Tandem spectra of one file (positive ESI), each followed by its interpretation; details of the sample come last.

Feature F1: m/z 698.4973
91.054 = 2
111.044 = 3
119.085 = 100 [C9H11+]
120.089 = 10
120.966 = 4
129.054 = 4
133.064 = 3
135.080 = 4
164.009 = 4
681.471 = 24 [C42H65O7+ (loss of NH3)]
682.476 = 11
What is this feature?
C42H68NO7+; most likely C42H64O7 as [M+NH4]+. No structure assigned. (p = 0.72). RT = 19.8 min.
Possible structures for C42H64O7 [M+NH4]+ (probability): 0.33 CCCCCCCCCCCCCCCCCC(=O)OCC(O)C1OC(c2ccc(C)c(C)c2)OC2COC(c3ccc(C)c(C)c3)OC21 | 0.67 not listed

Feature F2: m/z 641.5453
70.065 = 19 [C4H8N+]
115.086 = 100 [C5H11N2O+]
116.070 = 21 [C5H10NO2+]
116.089 = 7
133.096 = 5 [C5H13N2O2+]
352.286 = 12 [C24H36N2+•]
641.546 = 63 [precursor]
What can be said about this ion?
C37H73N2O6+; most likely C37H72N2O6 as [M+H]+. No structure assigned. Class: Carboxylic acids and derivatives. (p = 0.84). RT = 19.5 min

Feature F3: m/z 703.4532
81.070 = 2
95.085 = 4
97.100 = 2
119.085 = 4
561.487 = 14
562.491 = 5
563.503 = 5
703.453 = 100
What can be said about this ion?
Tentative composition C42H64NaO7+. This ion alone may not settle the call. RT = 19.8 min

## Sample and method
Organism or sample type: Burkholderia
Mass spectrometer: impact
Preparation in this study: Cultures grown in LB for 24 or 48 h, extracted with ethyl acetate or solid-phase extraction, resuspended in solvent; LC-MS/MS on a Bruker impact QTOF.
Medium: LB
Time: 48 h
Extract: ethyl acetate
Strain: Burkholderia thailandensis E264
Title: Burkholderia trimethoprim LB
